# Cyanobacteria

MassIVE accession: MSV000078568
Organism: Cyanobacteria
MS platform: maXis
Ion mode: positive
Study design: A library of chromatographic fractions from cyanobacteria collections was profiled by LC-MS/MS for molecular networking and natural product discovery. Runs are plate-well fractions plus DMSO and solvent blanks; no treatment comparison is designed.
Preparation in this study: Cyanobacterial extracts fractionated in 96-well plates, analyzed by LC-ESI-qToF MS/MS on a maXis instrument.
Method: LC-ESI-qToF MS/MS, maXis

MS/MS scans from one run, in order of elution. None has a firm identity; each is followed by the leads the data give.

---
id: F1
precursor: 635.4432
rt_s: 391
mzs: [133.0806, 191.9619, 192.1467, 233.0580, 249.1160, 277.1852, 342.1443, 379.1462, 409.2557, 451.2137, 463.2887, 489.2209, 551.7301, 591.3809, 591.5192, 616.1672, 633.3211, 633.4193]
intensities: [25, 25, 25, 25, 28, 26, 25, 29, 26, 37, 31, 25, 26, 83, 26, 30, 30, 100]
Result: Ion formula probably C39H59N2O5+.

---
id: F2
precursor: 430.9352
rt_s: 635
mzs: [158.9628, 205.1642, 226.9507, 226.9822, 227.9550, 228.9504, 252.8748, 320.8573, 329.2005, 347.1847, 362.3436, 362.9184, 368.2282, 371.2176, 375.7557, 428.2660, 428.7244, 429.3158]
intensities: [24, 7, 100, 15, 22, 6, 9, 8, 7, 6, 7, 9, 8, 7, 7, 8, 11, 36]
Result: Likely inorganic or metal-containing ion. This scan alone may not settle the call.

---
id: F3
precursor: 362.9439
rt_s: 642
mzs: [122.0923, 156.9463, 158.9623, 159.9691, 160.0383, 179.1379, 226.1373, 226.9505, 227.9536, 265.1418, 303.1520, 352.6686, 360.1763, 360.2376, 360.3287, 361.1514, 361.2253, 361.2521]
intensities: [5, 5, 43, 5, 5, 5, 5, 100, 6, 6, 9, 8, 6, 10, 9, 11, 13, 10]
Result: Likely inorganic or metal-containing ion. This scan alone may not settle the call.
